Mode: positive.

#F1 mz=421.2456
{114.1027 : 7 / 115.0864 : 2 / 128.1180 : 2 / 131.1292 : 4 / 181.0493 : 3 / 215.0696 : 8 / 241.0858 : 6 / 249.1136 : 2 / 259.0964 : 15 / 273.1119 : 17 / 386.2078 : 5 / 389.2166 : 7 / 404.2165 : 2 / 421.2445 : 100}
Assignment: Mass differences fit H2O + NH3 to 386.2078. Small ions: 131.1292 C5H15N4+, 128.1180 C6H14N3+, 115.0864 C5H11N2O+, 114.1027 C5H12N3+. Ranked ion formulas (unconfirmed): C21H33N4O5+ (score 0.20, explains 75%). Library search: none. Eluted at 295 s.

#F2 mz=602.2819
{147.0441 : 28 C9H7O2+ / 148.0477 : 7 / 163.0761 : 22 C10H11O2+ / 167.0701 : 100 C9H11O3+ / 179.0704 : 10 C10H11O3+ / 193.0859 : 40 C11H13O3+ / 233.1189 : 8 / 237.1128 : 9 C13H17O4+ / 249.1123 : 61 C14H17O4+ / 250.1151 : 51 / 251.1178 : 42 / 355.1541 : 26 / 387.1803 : 28 / 405.1910 : 43 C22H29O7+}
Assignment: [M+NH4]+ of C28H40O13; a weak lead is COc1cc(CC(CO)C(COC2OC(CO)C(O)C(O)C2O)Cc2cc(OC)c(O)c(OC)c2)cc(OC)c1O or something close to it. Estimated probability 0.51. Eluted at 252 s.
Chance of each structure for C28H40O13 [M+NH4]+: COc1cc(CC(CO)C(COC2OC(CO)C(O)C(O)C2O)Cc2cc(OC)c(O)c(OC)c2)cc(OC)c1O: 28% | COCC(Cc1cc(OC)c(O)c(OC)c1)C(COC1OC(CO)C(O)C(O)C1O)Cc1cc(O)c(O)c(OC)c1: 3% | not listed: 69%

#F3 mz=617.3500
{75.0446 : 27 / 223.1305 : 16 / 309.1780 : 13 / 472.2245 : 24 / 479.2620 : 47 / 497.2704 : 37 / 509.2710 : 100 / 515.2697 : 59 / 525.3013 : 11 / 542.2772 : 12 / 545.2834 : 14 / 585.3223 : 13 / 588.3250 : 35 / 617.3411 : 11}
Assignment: Mass differences fit CH4O to 585.3223. Small ions: 75.0446 C3H7O2+. No formula scored well. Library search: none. Eluted at 287 s.

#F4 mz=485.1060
{97.9877 : 2 / 119.1193 : 2 / 143.0315 : 8 C4H8NaO4+ / 151.8442 : 2 / 292.2293 : 2 / 335.0525 : 6 C17H12NaO6+ / 365.0638 : 18 C18H14NaO7+ / 395.0719 : 10 / 449.0830 : 7 / 467.0949 : 61 C22H20NaO10+ (loss of H2O) / 485.1051 : 100 C22H22NaO11+ (precursor)}
Assignment: [M+Na]+ of C22H22O11; probably Isoscoparin, COc1cc(-c2cc(=O)c3c(O)c(C4OC(CO)C(O)C(O)C4O)c(O)cc3o2)ccc1O or a near isomer. Estimated probability 0.78. Eluted at 277 s.
Chance of each structure for C22H22O11 [M+Na]+: Isoscoparin, COc1cc(-c2cc(=O)c3c(O)c(C4OC(CO)C(O)C(O)C4O)c(O)cc3o2)ccc1O: 9% | Swertiajaponin, COc1cc2oc(-c3ccc(O)c(O)c3)cc(=O)c2c(O)c1C1OC(CO)C(O)C(O)C1O: 4% | not listed: 87%

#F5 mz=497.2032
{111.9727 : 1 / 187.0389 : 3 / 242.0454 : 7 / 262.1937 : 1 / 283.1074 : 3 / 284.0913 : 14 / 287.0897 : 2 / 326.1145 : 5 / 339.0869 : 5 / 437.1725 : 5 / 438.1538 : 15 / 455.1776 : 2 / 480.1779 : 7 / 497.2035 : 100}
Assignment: Best ion formula, uncertain: C24H33O11+. This scan alone may not settle the call. Eluted at 256 s.

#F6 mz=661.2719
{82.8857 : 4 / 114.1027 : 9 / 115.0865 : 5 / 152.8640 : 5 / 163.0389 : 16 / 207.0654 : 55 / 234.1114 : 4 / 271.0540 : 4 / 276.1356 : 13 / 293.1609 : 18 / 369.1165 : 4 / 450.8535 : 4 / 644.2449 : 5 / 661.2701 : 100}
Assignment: Small ions: 115.0865 C5H11N2O+, 114.1027 C5H12N3+. Ranked ion formulas (unconfirmed): C31H41N4O12+ (score 0.28, explains 80%). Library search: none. Eluted at 250 s.

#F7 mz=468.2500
{72.0813 : 2 / 129.1396 : 1 / 147.0439 : 9 C9H7O2+ / 177.0546 : 21 C10H9O3+ / 204.1019 : 63 C12H14NO2+ / 221.1283 : 3 C12H17N2O2+ / 248.1280 : 4 C14H18NO3+ / 275.1755 : 6 C16H23N2O2+ / 292.2018 : 18 C16H26N3O2+ / 318.1823 : 2 / 322.2120 : 16 C17H28N3O3+ / 450.2348 : 2 / 451.2245 : 2 / 468.2495 : 100 C26H34N3O5+ (precursor)}
Assignment: [M+H]+ of C26H33N3O5; a weak lead is COc1cc(C=CC(=O)N(CCCCN)CCCNC(=O)C=Cc2ccc(O)cc2)ccc1O or something close to it. Estimated probability 0.53. Eluted at 264 s.
Chance of each structure for C26H33N3O5 [M+H]+: COc1cc(C=CC(=O)N(CCCCN)CCCNC(=O)C=Cc2ccc(O)cc2)ccc1O: 24% | COc1cc(C=CC(=O)NCCCCNCCCNC(=O)C=Cc2ccc(O)cc2)ccc1O: 8% | COc1cc(C=CC(=O)NCCCCN(CCCN)C(=O)C=Cc2ccc(O)cc2)ccc1O: 3% | not listed: 65%

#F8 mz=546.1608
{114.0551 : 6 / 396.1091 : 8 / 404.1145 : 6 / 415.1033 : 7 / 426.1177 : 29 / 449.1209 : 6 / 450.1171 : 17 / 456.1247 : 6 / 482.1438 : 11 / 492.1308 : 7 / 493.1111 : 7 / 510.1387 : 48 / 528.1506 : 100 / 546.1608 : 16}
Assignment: Mass differences fit H2O to 528.1506, 2 H2O to 510.1387, CH2O2 + H2O to 482.1438. Small ions: 114.0551 C5H8NO2+. Ranked ion formulas (unconfirmed): C24H29NNaO12+ (score 0.18, explains 87%). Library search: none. Eluted at 255 s.

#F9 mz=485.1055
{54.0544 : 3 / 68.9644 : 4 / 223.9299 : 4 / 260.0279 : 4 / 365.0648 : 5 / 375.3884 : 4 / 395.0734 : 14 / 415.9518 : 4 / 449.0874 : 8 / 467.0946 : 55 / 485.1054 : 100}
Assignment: Best ion formula, uncertain: C24H21O11+. Possibly formed in the source. Eluted at 253 s.

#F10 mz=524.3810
{58.0659 : 11 C3H8N+ / 67.0548 : 2 C5H7+ / 85.0291 : 1 / 88.0761 : 18 C4H10NO+ / 300.2888 : 3 C18H38NO2+ / 320.8080 : 2 / 326.3050 : 5 C20H40NO2+ / 344.3149 : 24 C20H42NO3+ / 347.3214 : 2 / 362.3260 : 42 C20H44NO4+ / 462.3421 : 7 C24H48NO7+ (loss of C2H6O2) / 488.3595 : 4 C26H50NO7+ (loss of 2 H2O) / 506.3680 : 33 C26H52NO8+ (loss of H2O) / 524.3795 : 100 C26H54NO9+ (precursor)}
Assignment: Best ion formula, uncertain: C26H54NO9+. Estimated probability 0.50. Eluted at 292 s.

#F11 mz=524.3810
{54.0549 : 3 / 58.0659 : 9 C3H8N+ / 85.0289 : 4 C4H5O2+ / 88.0762 : 18 C4H10NO+ / 143.1026 : 3 / 224.9367 : 3 / 314.3436 : 3 C20H44NO+ / 343.1588 : 3 / 344.3144 : 23 / 362.3264 : 42 C20H44NO4+ / 366.3770 : 4 / 506.3716 : 23 C26H52NO8+ (loss of H2O) / 507.7554 : 4 / 524.3793 : 100 C26H54NO9+ (precursor)}
Assignment: Best ion formula, uncertain: C26H54NO9+. Estimated probability 0.50. Eluted at 295 s.

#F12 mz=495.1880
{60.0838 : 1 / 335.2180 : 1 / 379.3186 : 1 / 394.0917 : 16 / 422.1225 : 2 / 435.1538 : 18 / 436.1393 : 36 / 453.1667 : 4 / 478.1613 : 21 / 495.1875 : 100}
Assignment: Mass differences fit NH3 to 478.1613. Ranked ion formulas (unconfirmed): C25H27N4O7+ (score 0.72, explains 86%). If C25H27N4O7+: peaks explained: 478.1613 C25H24N3O7+, 453.1667 C24H25N2O7+, 436.1393 C24H22NO7+, 435.1538 C24H23N2O6+, 394.0917 C21H16NO7+. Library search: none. Eluted at 277 s.

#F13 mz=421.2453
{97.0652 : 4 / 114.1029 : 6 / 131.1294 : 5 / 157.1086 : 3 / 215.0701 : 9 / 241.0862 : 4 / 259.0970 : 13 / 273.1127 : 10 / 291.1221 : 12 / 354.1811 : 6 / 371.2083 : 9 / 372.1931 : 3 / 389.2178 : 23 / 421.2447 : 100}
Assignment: Small ions: 131.1294 C5H15N4+, 97.0652 C6H9O+. No formula scored well. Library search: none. Eluted at 284 s.

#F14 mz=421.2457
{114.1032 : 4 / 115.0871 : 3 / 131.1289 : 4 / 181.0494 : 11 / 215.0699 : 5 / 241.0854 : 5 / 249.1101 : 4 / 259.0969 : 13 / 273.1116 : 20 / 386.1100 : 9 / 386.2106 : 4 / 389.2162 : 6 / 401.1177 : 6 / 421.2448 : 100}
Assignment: Small ions: 131.1289 C5H15N4+, 115.0871 C5H11N2O+. No formula scored well. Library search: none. Eluted at 296 s.

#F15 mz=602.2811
{151.0753 : 5 C9H11O2+ / 163.0753 : 21 C10H11O2+ / 167.0703 : 100 C9H11O3+ / 177.0908 : 5 C11H13O2+ / 179.0703 : 5 C10H11O3+ / 181.0858 : 7 C10H13O3+ / 193.0859 : 33 C11H13O3+ / 233.1174 : 8 C14H17O3+ / 237.1120 : 7 C13H17O4+ / 251.1283 : 3 / 323.1276 : 6 C20H19O4+ / 355.1537 : 25 / 387.1803 : 20 / 405.1906 : 36 C22H29O7+}
Assignment: [M+NH4]+ of C28H40O13; a weak lead is COc1cc(CC(CO)C(COC2OC(CO)C(O)C(O)C2O)Cc2cc(OC)c(O)c(OC)c2)cc(OC)c1O or something close to it. Likely class: Lignan glycosides. Estimated probability 0.51. Eluted at 257 s.
Chance of each structure for C28H40O13 [M+NH4]+: COc1cc(CC(CO)C(COC2OC(CO)C(O)C(O)C2O)Cc2cc(OC)c(O)c(OC)c2)cc(OC)c1O: 23% | COCC(Cc1cc(OC)c(O)c(OC)c1)C(COC1OC(CO)C(O)C(O)C1O)Cc1cc(O)c(O)c(OC)c1: 4% | COc1cc(CC(CO)C(CO)Cc2cc(OC)c(OC3OC(CO)C(O)C(O)C3O)c(OC)c2)cc(OC)c1O: 3% | not listed: 70%

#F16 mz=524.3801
{58.0658 : 10 C3H8N+ / 85.0289 : 1 C4H5O2+ / 88.0762 : 14 C4H10NO+ / 300.2893 : 2 C18H38NO2+ / 326.3036 : 11 / 344.3162 : 22 C20H42NO3+ / 362.2843 : 2 / 362.3265 : 31 C20H44NO4+ / 462.3426 : 4 C24H48NO7+ (loss of C2H6O2) / 488.3551 : 2 / 505.3083 : 1 / 506.3688 : 32 C26H52NO8+ (loss of H2O) / 519.2928 : 2 / 524.3792 : 100 C26H54NO9+ (precursor)}
Assignment: Best ion formula, uncertain: C26H54NO9+. Estimated probability 0.50. Eluted at 267 s.

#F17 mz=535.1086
{299.0551 : 28 C16H11O6+ / 311.0546 : 29 C17H11O6+ / 329.0654 : 100 C17H13O7+ / 353.0660 : 19 C19H13O7+ / 359.0764 : 7 C18H15O8+ / 367.0797 : 6 C20H15O7+ / 377.0656 : 6 C21H13O7+ / 395.0754 : 17 C21H15O8+ / 413.0864 : 14 C21H17O9+ / 455.0983 : 17 C23H19O10+ (loss of CH4O4) / 473.1082 : 10 C23H21O11+ (loss of CH2O3) / 499.0864 : 10 C24H19O12+ (loss of 2 H2O) / 517.0980 : 16 C24H21O13+ (loss of H2O) / 535.1085 : 33 C24H23O14+ (precursor)}
Assignment: [M+H]+ of C24H22O14; a weak lead is O=C(O)CC(=O)OC1C(c2c(O)cc(O)c3c(=O)cc(-c4ccc(O)c(O)c4)oc23)OC(CO)C(O)C1O or something close to it. Likely class: Flavonoids. Estimated probability 0.51. Eluted at 268 s.
Chance of each structure for C24H22O14 [M+H]+: O=C(O)CC(=O)OC1C(c2c(O)cc(O)c3c(=O)cc(-c4ccc(O)c(O)c4)oc23)OC(CO)C(O)C1O: 35% | O=C(O)CC(=O)OCC1OC(c2c(O)cc3oc(-c4ccc(O)c(O)c4)cc(=O)c3c2O)C(O)C(O)C1O: 10% | O=C(O)CC(=O)OC1C(c2c(O)cc3oc(-c4ccc(O)c(O)c4)cc(=O)c3c2O)OC(CO)C(O)C1O (in silico): 3% | not listed: 52%

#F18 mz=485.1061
{70.0215 : 2 / 73.9877 : 1 / 143.0314 : 12 C4H8NaO4+ / 335.0535 : 4 C17H12NaO6+ / 365.0625 : 19 C18H14NaO7+ / 389.0614 : 2 / 392.1440 : 2 / 395.0742 : 11 C19H16NaO8+ (loss of C3H6O3) / 449.0857 : 8 / 467.0950 : 66 C22H20NaO10+ (loss of H2O) / 485.1057 : 100 C22H22NaO11+ (precursor)}
Assignment: [M+Na]+ of C22H22O11; probably Isoscoparin, COc1cc(-c2cc(=O)c3c(O)c(C4OC(CO)C(O)C(O)C4O)c(O)cc3o2)ccc1O or a near isomer. Estimated probability 0.78. Eluted at 276 s.
Chance of each structure for C22H22O11 [M+Na]+: Isoscoparin, COc1cc(-c2cc(=O)c3c(O)c(C4OC(CO)C(O)C(O)C4O)c(O)cc3o2)ccc1O: 9% | Swertiajaponin, COc1cc2oc(-c3ccc(O)c(O)c3)cc(=O)c2c(O)c1C1OC(CO)C(O)C(O)C1O: 4% | not listed: 87%

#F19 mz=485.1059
{51.0011 : 2 / 78.0298 : 2 / 88.9464 : 2 / 143.0315 : 10 C4H8NaO4+ / 335.0495 : 5 / 365.0628 : 13 C18H14NaO7+ / 395.0730 : 9 C19H16NaO8+ (loss of C3H6O3) / 449.0814 : 7 / 467.0951 : 49 C22H20NaO10+ (loss of H2O) / 485.1051 : 100 C22H22NaO11+ (precursor)}
Assignment: [M+Na]+ of C22H22O11; probably Isoscoparin, COc1cc(-c2cc(=O)c3c(O)c(C4OC(CO)C(O)C(O)C4O)c(O)cc3o2)ccc1O or a near isomer. Estimated probability 0.79. Eluted at 278 s.
Chance of each structure for C22H22O11 [M+Na]+: Isoscoparin, COc1cc(-c2cc(=O)c3c(O)c(C4OC(CO)C(O)C(O)C4O)c(O)cc3o2)ccc1O: 9% | Swertiajaponin, COc1cc2oc(-c3ccc(O)c(O)c3)cc(=O)c2c(O)c1C1OC(CO)C(O)C(O)C1O: 4% | not listed: 87%

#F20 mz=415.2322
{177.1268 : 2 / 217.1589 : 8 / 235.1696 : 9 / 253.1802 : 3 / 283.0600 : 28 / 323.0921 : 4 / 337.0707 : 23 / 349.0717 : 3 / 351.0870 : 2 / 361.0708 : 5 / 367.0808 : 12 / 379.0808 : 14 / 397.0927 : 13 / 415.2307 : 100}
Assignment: Composition C21H35O8+; not identified further. This scan alone may not settle the call. Eluted at 268 s.

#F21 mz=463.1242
{301.0693 : 8 / 313.0707 : 75 C17H13O6+ / 325.0685 : 8 / 343.0810 : 76 C18H15O7+ / 353.1020 : 13 C20H17O6+ / 367.0814 : 52 C20H15O7+ (loss of C2H8O4) / 379.0844 : 5 / 391.0817 : 8 C22H15O7+ (loss of H8O4) / 395.2039 : 100 / 397.0916 : 22 C21H17O8+ (loss of CH6O3) / 409.0920 : 28 C22H17O8+ (loss of 3 H2O) / 427.0993 : 35 / 445.1131 : 28 C22H21O10+ (loss of H2O) / 463.1218 : 37 C22H23O11+ (precursor)}
Assignment: Composition C22H23O11+; not identified further. Estimated probability 1.00. Eluted at 288 s.

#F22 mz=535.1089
{299.0566 : 30 C16H11O6+ / 311.0547 : 26 C17H11O6+ / 329.0656 : 100 C17H13O7+ / 329.1024 : 9 C18H17O6+ / 339.0865 : 9 C19H15O6+ / 353.0654 : 42 C19H13O7+ / 395.0761 : 55 C21H15O8+ / 413.0867 : 15 C21H17O9+ / 431.0951 : 6 / 437.0842 : 8 / 455.0969 : 26 C23H19O10+ (loss of CH4O4) / 499.0876 : 21 C24H19O12+ (loss of 2 H2O) / 517.1006 : 17 C24H21O13+ (loss of H2O) / 535.1083 : 29 C24H23O14+ (precursor)}
Assignment: [M+H]+ of C24H22O14; a weak lead is O=C(O)CC(=O)OC1C(c2c(O)cc(O)c3c(=O)cc(-c4ccc(O)c(O)c4)oc23)OC(CO)C(O)C1O or something close to it. Estimated probability 0.50. Eluted at 270 s.
Chance of each structure for C24H22O14 [M+H]+: O=C(O)CC(=O)OC1C(c2c(O)cc(O)c3c(=O)cc(-c4ccc(O)c(O)c4)oc23)OC(CO)C(O)C1O: 35% | O=C(O)CC(=O)OCC1OC(c2c(O)cc3oc(-c4ccc(O)c(O)c4)cc(=O)c3c2O)C(O)C(O)C1O: 10% | O=C(O)CC(=O)OC1C(c2c(O)cc3oc(-c4ccc(O)c(O)c4)cc(=O)c3c2O)OC(CO)C(O)C1O (in silico): 3% | not listed: 52%

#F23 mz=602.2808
{151.0755 : 4 C9H11O2+ / 163.0753 : 24 C10H11O2+ / 167.0703 : 100 C9H11O3+ / 177.0910 : 6 C11H13O2+ / 179.0702 : 7 C10H11O3+ / 181.0861 : 8 C10H13O3+ / 193.0860 : 33 C11H13O3+ / 233.1175 : 7 C14H17O3+ / 237.1123 : 6 C13H17O4+ / 251.1279 : 5 C14H19O4+ / 323.1281 : 5 C20H19O4+ / 355.1538 : 30 / 387.1801 : 23 / 405.1909 : 38 C22H29O7+}
Assignment: [M+NH4]+ of C28H40O13; a weak lead is COc1cc(CC(CO)C(COC2OC(CO)C(O)C(O)C2O)Cc2cc(OC)c(O)c(OC)c2)cc(OC)c1O or something close to it. Estimated probability 0.51. Eluted at 258 s.
Chance of each structure for C28H40O13 [M+NH4]+: COc1cc(CC(CO)C(COC2OC(CO)C(O)C(O)C2O)Cc2cc(OC)c(O)c(OC)c2)cc(OC)c1O: 23% | COCC(Cc1cc(OC)c(O)c(OC)c1)C(COC1OC(CO)C(O)C(O)C1O)Cc1cc(O)c(O)c(OC)c1: 4% | COc1cc(CC(CO)C(CO)Cc2cc(OC)c(OC3OC(CO)C(O)C(O)C3O)c(OC)c2)cc(OC)c1O: 3% | not listed: 70%

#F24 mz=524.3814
{58.0660 : 9 C3H8N+ / 65.0897 : 2 / 85.0292 : 4 C4H5O2+ / 88.0762 : 23 C4H10NO+ / 197.2028 : 3 / 249.1795 : 3 / 326.3060 : 4 C20H40NO2+ / 344.3167 : 22 C20H42NO3+ / 362.3265 : 38 C20H44NO4+ / 462.3411 : 7 C24H48NO7+ (loss of C2H6O2) / 506.3709 : 35 C26H52NO8+ (loss of H2O) / 521.2452 : 3 / 524.3788 : 100 C26H54NO9+ (precursor)}
Assignment: Best ion formula, uncertain: C26H54NO9+. Estimated probability 0.50. Eluted at 297 s.

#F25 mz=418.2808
{95.0860 : 4 C7H11+ / 109.1015 : 23 C8H13+ / 119.0857 : 18 C9H11+ / 121.1013 : 4 C9H13+ / 123.0807 : 2 / 133.1013 : 5 C10H13+ / 135.1169 : 45 C10H15+ / 137.0958 : 3 / 149.1323 : 2 / 151.1482 : 2 / 175.1481 : 27 C13H19+ / 193.1587 : 62 C13H21O+ / 211.1692 : 100 C13H23O2+ / 373.2216 : 1}
Assignment: C21H40NO7+; most likely C21H36O7 as [M+NH4]+. No structure assigned. Estimated probability 0.89. Eluted at 288 s.

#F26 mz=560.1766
{121.0286 : 100 C7H5O2+ / 164.0710 : 8 C9H10NO2+ / 242.0816 : 7 C14H12NO3+ / 378.1338 : 13 C22H20NO5+ / 410.1223 : 20 C22H20NO7+ / 420.1432 : 32 C24H22NO6+ / 440.1330 : 13 C23H22NO8+ / 444.1463 : 32 C26H22NO6+ / 462.1570 : 34 C26H24NO7+ (loss of CH6O5) / 464.1342 : 17 C25H22NO8+ (loss of C2H8O4) / 480.1630 : 15 C23H28O11+• / 494.1448 : 14 C26H24NO9+ (loss of CH6O3) / 524.1557 : 19 C27H26NO10+ (loss of 2 H2O) / 542.1669 : 13 C27H28NO11+ (loss of H2O)}
Assignment: Best ion formula, uncertain: C27H30NO12+. This scan alone may not settle the call. Estimated probability 0.80. Eluted at 268 s.

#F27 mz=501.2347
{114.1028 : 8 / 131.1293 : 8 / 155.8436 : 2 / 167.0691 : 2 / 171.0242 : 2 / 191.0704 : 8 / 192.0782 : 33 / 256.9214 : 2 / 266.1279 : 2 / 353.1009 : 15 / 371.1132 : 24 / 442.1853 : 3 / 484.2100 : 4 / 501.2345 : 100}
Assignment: Best ion formula, uncertain: C24H37O11+. This scan alone may not settle the call. Eluted at 273 s.

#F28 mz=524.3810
{58.0660 : 9 C3H8N+ / 82.8954 : 2 / 85.0291 : 3 C4H5O2+ / 88.0763 : 17 C4H10NO+ / 162.1667 : 3 / 167.8026 : 3 / 227.1598 : 2 / 344.3150 : 22 C20H42NO3+ / 362.3261 : 36 C20H44NO4+ / 462.3440 : 9 C24H48NO7+ (loss of C2H6O2) / 506.3681 : 47 C26H52NO8+ (loss of H2O) / 524.3791 : 100 C26H54NO9+ (precursor)}
Assignment: Best ion formula, uncertain: C26H54NO9+. Estimated probability 0.50. Eluted at 291 s.

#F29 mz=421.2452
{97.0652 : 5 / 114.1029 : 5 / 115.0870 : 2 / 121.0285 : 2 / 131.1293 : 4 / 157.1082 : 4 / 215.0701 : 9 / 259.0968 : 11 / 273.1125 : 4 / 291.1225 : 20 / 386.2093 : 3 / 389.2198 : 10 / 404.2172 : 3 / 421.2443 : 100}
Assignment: Mass differences fit CH4O to 389.2198, H2O + NH3 to 386.2093. Ranked ion formulas (unconfirmed): C21H33N4O5+ (score 0.63, explains 94%). Top candidate: [M+H]+ of C21H32N4O5. If C21H33N4O5+: main product ions: 404.2172 C21H30N3O5+, 389.2198 C20H29N4O4+, 386.2093 C21H28N3O4+, 291.1225 C16H19O5+, 273.1125 C16H17O4+, 259.0968 C15H15O4+, 215.0701 C13H11O3+, 157.1082 C6H13N4O+, 131.1293 C5H15N4+, 121.0285 C7H5O2+, 115.0870 C5H11N2O+, 114.1029 C5H12N3+, 97.0652 C6H9O+. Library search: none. Eluted at 283 s.

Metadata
Sample origin: Maranta leuconeura
Mass spectrometer: Orbitrap Fusion
Setting: botanical garden, adult live plants
Material: leaf
Dataset: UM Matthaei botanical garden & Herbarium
